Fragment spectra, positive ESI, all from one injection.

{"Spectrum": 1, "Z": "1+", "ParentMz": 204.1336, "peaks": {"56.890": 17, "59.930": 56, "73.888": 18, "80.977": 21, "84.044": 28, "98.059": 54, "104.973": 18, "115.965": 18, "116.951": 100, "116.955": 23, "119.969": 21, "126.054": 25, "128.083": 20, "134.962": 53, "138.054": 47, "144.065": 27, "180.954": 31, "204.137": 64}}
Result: Not annotated. tR 3.1 min. Collision energy 35.

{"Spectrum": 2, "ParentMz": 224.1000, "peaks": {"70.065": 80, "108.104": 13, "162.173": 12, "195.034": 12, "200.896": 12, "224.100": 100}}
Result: Best ion formula, uncertain: C8H15N3NaO3+. This ion alone may not settle the call. Estimated probability 0.83. tR 3.2 min. Collision energy 35.
Fragment ions: 70.065 C4H8N+; 224.100 precursor

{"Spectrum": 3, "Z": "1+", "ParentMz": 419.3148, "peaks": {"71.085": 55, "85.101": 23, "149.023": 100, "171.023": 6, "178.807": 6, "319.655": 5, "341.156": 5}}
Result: Ion C26H43O4+, likely [M+H]+ of C26H42O4; structure open. Class: Benzene and substituted derivatives. Estimated probability 0.96. tR 3.2 min. Collision energy 35.
Candidates for C26H42O4 [M+H]+, with the chance of each: Diisononyl phthalate, CC(C)CCCCCCOC(=O)c1ccccc1C(=O)OCCCCCCC(C)C 0.30; Bis(3,5,5-trimethylhexyl) phthalate, CC(CCOC(=O)c1ccccc1C(=O)OCCC(C)CC(C)(C)C)CC(C)(C)C 0.05; bis(2,4-dimethylheptyl) benzene-1,2-dicarboxylate, CCCC(C)CC(C)COC(=O)c1ccccc1C(=O)OCC(C)CC(C)CCC 0.03; something else 0.62
Fragment ions: 71.085 C5H11+; 85.101 C6H13+; 149.023 C8H5O3+

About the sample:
Organism or sample type: Homo sapiens
Acquired on: Obitrap ID-X Tribrid
Study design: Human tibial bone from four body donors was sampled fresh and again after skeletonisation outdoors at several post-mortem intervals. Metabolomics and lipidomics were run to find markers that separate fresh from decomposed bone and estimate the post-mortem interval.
Time: 834 days post-mortem
Material: tibial bone
Clinical group: deceased body donor
Method: HILIC, positive ESI, metabolomics
Decomposition stage: Skeletonised
Dataset: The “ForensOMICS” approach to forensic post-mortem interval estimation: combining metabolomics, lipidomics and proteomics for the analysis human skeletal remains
